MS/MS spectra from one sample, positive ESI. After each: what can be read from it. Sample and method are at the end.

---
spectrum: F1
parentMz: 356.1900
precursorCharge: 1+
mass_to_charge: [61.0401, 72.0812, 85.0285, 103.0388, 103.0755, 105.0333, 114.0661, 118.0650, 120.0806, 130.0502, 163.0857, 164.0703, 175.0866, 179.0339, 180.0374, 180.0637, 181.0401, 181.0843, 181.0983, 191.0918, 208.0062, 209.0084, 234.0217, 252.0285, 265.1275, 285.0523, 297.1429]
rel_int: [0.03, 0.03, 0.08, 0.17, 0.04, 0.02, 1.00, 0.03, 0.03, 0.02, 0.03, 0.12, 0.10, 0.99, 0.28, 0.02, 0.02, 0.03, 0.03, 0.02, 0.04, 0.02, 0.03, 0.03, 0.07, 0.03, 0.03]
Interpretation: Ion formula probably C14H30NO9+. A better scan would help confirm this. RT 88 s.

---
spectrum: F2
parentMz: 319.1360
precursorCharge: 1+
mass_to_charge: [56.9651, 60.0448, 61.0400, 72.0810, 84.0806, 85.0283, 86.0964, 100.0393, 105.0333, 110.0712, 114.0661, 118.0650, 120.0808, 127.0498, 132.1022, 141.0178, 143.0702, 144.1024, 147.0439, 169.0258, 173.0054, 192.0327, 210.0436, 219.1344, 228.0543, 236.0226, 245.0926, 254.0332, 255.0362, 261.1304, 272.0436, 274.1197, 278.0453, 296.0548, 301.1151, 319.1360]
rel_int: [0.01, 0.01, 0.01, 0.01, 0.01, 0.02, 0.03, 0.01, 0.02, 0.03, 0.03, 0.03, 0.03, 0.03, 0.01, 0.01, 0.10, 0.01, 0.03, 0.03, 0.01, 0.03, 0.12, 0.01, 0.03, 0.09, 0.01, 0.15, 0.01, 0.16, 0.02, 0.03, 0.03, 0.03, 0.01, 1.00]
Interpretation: Probably not a sample metabolite as such: calcium adduct ion, CaC12H27N2O3S+. RT 86 s.

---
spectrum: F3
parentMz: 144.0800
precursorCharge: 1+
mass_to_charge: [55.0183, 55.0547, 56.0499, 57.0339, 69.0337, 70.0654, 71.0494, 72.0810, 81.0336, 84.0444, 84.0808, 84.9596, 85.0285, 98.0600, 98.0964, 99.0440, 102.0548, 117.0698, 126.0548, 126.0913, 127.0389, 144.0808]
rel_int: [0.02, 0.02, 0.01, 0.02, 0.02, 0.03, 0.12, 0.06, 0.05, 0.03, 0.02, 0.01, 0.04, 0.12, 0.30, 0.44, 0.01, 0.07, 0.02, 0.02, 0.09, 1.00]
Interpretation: Ion formula probably C10H10N+. A better scan would help confirm this. RT 81 s.

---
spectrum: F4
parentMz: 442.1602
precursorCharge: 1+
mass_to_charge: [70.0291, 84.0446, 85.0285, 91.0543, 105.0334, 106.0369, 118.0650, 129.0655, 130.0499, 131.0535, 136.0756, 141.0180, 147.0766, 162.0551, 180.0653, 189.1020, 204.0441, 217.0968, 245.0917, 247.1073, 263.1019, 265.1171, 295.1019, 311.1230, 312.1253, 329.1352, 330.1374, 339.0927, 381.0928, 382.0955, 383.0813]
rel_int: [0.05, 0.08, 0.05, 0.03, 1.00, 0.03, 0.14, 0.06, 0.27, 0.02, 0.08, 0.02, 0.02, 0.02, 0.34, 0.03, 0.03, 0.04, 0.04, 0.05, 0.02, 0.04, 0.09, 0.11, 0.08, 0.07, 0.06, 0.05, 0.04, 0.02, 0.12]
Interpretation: Candidate ion formulas, none certain: C22H24N3O7+ 0.60. If right, neutral C22H23N3O7, [M+H]+. If C22H24N3O7+: fragments: 311.1230 C14H19N2O6+, 247.1073 C13H15N2O3+, 245.0917 C13H13N2O3+, 180.0653 C9H10NO3+, 136.0756 C8H10NO+, 130.0499 C5H8NO3+, 129.0655 C5H9N2O2+, 118.0650 C8H8N+, 105.0334 C7H5O+, 85.0285 C4H5O2+, 84.0446 C4H6NO+, 70.0291 C3H4NO+. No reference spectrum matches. RT 83 s.

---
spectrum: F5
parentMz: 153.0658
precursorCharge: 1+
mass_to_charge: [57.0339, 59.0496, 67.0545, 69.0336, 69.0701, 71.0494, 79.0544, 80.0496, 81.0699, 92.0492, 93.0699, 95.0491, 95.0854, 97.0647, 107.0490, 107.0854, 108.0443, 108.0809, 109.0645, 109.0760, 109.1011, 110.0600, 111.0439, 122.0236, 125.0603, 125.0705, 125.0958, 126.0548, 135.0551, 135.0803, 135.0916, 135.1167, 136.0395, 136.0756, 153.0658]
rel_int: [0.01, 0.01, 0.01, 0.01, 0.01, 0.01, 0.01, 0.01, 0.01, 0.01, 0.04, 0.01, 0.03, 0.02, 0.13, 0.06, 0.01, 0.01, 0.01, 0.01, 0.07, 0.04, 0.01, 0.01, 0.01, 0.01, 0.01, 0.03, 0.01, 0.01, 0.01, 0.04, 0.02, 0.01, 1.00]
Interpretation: Composition C7H9N2O2+; not identified further. RT 84 s.

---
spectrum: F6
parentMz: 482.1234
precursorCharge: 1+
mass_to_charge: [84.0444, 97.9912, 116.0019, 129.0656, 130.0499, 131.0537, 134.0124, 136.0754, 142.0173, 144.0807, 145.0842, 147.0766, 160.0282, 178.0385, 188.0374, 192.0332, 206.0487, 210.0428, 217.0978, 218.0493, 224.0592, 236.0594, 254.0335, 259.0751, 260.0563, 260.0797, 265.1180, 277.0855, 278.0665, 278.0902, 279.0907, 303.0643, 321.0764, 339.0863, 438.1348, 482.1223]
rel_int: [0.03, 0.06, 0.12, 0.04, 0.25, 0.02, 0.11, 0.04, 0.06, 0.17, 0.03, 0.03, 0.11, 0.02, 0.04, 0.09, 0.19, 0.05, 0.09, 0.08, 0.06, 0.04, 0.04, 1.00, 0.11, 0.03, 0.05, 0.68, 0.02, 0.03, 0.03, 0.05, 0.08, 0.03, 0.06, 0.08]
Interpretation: Small ions: 144.0807 C10H10N+, 130.0499 C5H8NO3+. No confident formula. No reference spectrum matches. RT 88 s.

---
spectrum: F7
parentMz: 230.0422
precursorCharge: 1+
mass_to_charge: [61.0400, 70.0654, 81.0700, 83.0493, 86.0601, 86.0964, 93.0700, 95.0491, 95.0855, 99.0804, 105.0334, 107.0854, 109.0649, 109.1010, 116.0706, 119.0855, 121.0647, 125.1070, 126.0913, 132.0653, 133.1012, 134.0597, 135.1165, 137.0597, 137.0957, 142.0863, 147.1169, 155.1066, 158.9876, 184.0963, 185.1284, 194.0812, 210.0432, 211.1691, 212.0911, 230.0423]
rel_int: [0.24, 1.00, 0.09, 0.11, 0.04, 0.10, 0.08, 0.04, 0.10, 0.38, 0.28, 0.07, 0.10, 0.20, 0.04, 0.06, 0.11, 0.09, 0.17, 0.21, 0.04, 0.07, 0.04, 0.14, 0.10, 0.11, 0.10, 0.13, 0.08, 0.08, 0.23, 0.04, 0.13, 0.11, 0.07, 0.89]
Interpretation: Ion formula probably C7H13KNO5+. RT 85 s.
Peak formulas, by exact mass: 230.0423 C7H13KNO5+ precursor; 132.0653 C5H10NO3+; 109.0649 C7H9O+; 105.0334 C7H5O+; 99.0804 C6H11O+; 95.0491 C6H7O+; 93.0700 C7H9+; 86.0964 C5H12N+; 86.0601 C4H8NO+; 83.0493 C5H7O+; 81.0700 C6H9+; 70.0654 C4H8N+

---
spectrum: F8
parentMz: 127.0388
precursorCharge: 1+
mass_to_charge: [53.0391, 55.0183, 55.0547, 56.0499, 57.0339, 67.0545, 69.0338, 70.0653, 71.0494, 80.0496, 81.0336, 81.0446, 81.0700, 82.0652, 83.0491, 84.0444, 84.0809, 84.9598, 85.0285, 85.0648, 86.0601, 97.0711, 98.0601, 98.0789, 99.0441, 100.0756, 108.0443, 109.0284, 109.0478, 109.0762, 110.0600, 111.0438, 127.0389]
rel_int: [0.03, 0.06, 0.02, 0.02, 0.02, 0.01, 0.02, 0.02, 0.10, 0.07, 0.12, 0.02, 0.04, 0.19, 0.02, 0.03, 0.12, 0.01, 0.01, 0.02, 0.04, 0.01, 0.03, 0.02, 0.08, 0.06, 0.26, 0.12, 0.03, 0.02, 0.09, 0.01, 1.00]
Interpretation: Precursor loses H2O to 109.0284, CO to 99.0441, CH2O2 to 81.0336. Small ions: 109.0284 C6H5O2+, 99.0441 C5H7O2+, 83.0491 C5H7O+, 81.0446 C4H5N2+, 81.0336 C5H5O+, 71.0494 C4H7O+, 69.0338 C4H5O+, 57.0339 C3H5O+, 55.0547 C4H7+, 55.0183 C3H3O+, 53.0391 C4H5+. No confident formula. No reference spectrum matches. RT 84 s.

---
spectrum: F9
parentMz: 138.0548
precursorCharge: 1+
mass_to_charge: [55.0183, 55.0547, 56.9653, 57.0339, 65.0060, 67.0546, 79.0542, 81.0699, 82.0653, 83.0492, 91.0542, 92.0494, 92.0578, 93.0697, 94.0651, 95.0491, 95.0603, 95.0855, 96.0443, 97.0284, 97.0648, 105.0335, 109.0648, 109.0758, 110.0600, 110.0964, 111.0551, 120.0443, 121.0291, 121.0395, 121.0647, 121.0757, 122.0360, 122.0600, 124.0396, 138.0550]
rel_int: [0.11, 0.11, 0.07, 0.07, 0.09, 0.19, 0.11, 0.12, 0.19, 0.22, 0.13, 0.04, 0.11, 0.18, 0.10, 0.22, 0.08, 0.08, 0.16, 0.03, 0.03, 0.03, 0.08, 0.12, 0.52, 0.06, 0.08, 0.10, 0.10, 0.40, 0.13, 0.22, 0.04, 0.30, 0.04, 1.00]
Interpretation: Composition C7H8NO2+; not identified further. RT 86 s.

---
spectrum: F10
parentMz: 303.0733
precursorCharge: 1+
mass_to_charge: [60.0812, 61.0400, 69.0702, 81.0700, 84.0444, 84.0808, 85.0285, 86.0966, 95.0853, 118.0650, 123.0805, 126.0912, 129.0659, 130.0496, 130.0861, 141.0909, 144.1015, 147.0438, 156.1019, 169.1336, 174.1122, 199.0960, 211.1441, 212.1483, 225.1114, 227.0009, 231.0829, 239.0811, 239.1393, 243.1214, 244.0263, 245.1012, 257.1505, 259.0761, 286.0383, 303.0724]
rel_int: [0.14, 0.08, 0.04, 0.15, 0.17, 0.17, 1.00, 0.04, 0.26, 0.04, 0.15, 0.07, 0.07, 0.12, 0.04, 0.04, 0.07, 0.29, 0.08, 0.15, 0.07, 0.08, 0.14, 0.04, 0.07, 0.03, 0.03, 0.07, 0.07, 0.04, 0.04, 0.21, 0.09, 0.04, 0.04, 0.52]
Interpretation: Small ions: 156.1019 C8H14NO2+, 130.0496 C5H8NO3+, 129.0659 C5H9N2O2+, 123.0805 C8H11O+, 95.0853 C7H11+, 85.0285 C4H5O2+, 84.0808 C5H10N+, 84.0444 C4H6NO+, 81.0700 C6H9+, 60.0812 C3H10N+. No confident formula. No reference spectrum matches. RT 88 s.

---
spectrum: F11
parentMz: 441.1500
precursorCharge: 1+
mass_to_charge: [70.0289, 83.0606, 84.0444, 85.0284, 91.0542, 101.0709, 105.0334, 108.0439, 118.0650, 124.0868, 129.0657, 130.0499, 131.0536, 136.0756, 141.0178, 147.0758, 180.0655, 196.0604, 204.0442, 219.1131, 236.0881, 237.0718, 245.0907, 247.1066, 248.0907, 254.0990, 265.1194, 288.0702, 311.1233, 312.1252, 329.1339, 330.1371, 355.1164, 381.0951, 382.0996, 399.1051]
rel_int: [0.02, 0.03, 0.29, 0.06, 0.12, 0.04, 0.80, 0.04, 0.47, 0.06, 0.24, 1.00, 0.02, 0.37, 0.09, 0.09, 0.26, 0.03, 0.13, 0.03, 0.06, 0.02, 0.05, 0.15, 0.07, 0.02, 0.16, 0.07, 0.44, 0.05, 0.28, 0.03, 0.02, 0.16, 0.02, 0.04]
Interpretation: Likely formula C19H24N2O10 ([M+H]+, ion C19H25N2O10+). RT 84 s.
Peak formulas, by exact mass: 399.1051 C16H19N2O10+; 329.1339 C14H21N2O7+; 311.1233 C14H19N2O6+; 288.0702 C11H14NO8+; 265.1194 C13H17N2O4+; 248.0907 C13H14NO4+; 247.1066 C13H15N2O3+; 245.0907 C13H13N2O3+; 180.0655 C9H10NO3+; 147.0758 C5H11N2O3+; 141.0178 C6H5O4+; 136.0756 C8H10NO+; 130.0499 C5H8NO3+; 129.0657 C5H9N2O2+; 118.0650 C8H8N+; 108.0439 C6H6NO+; 105.0334 C7H5O+; 101.0709 C4H9N2O+; 91.0542 C7H7+; 85.0284 C4H5O2+; 84.0444 C4H6NO+

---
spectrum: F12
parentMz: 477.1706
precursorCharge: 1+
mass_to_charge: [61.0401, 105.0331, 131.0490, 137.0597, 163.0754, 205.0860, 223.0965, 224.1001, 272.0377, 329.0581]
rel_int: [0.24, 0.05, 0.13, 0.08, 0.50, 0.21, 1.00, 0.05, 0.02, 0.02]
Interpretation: Ion formula probably C19H29N2O12+. Another ion of the same compound would help confirm this. RT 83 s.
Peak formulas, by exact mass: 223.0965 C12H15O4+; 205.0860 C12H13O3+; 163.0754 C10H11O2+; 137.0597 C8H9O2+; 131.0490 C9H7O+; 105.0331 C7H5O+

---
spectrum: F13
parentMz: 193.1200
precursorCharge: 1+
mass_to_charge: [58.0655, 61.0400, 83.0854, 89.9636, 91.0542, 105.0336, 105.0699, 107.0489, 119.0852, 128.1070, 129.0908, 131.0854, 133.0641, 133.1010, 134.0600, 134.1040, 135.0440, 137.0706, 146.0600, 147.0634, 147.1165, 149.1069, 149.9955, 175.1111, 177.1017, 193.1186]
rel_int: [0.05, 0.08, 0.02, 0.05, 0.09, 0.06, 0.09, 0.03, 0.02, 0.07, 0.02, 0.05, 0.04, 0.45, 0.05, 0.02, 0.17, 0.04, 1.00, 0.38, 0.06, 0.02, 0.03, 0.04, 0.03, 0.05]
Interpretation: Small ions: 128.1070 C7H14NO+, 58.0655 C3H8N+. No confident formula. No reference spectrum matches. RT 84 s.

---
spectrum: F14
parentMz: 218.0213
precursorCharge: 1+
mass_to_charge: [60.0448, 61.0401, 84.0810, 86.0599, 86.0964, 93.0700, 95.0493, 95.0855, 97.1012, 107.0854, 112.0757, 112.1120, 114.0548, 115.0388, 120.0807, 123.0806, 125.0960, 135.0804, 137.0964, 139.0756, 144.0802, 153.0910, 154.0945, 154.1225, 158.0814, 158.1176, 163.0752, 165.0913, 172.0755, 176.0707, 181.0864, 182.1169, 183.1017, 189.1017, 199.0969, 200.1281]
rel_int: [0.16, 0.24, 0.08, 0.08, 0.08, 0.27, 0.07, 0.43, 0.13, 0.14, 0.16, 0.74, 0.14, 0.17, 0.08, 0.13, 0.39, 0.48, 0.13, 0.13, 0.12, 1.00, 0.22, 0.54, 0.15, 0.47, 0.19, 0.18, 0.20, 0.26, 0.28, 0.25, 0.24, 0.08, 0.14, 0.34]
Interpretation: Small ions: 115.0388 C5H7O3+, 114.0548 C5H8NO2+, 95.0493 C6H7O+, 86.0599 C4H8NO+, 60.0448 C2H6NO+. No confident formula. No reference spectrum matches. RT 82 s.

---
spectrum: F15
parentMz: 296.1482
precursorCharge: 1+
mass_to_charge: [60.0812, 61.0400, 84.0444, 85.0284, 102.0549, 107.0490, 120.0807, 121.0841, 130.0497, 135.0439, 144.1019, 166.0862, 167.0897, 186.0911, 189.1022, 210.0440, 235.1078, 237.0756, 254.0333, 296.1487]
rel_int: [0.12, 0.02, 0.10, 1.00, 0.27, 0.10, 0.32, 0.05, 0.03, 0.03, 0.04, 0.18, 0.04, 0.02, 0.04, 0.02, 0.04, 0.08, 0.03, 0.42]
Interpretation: Likely formula C15H21NO5 ([M+H]+, ion C15H22NO5+). RT 80 s.
Ranked candidates for C15H21NO5 [M+H]+: 0.25 4-hydroxyphenylacetoylcarnitine, C[N+](C)(C)CC(CC(=O)[O-])OC(=O)Cc1ccc(O)cc1; 0.03 C[N+](C)(C)CC(CC(=O)[O-])OC(=O)Cc1cccc(O)c1 (in silico); 0.72 not listed
Peak formulas, by exact mass: 296.1487 C15H22NO5+ precursor; 237.0756 C12H13O5+; 166.0862 C9H12NO2+; 120.0807 C8H10N+; 107.0490 C7H7O+; 102.0549 C4H8NO2+; 85.0284 C4H5O2+; 84.0444 C4H6NO+; 60.0812 C3H10N+

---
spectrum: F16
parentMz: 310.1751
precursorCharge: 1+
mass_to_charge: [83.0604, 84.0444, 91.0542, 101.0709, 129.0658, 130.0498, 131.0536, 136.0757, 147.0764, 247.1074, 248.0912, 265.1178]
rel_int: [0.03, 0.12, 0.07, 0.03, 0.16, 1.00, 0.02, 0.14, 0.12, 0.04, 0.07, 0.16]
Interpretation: Ion formula probably C15H24N3O4+. RT 88 s.
Peak formulas, by exact mass: 265.1178 C13H17N2O4+; 147.0764 C5H11N2O3+; 136.0757 C8H10NO+; 130.0498 C5H8NO3+; 129.0658 C5H9N2O2+; 91.0542 C7H7+; 84.0444 C4H6NO+

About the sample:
Organism or sample type: Homo sapiens
Mass spectrometer: Q Exactive
Preparation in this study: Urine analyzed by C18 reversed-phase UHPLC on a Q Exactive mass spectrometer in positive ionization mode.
Material: urine
Clinical group: type 1 diabetes
Method: C18 RP-UHPLC positive mode, Q Exactive
Project: SEED Grants - - Urine
Accession: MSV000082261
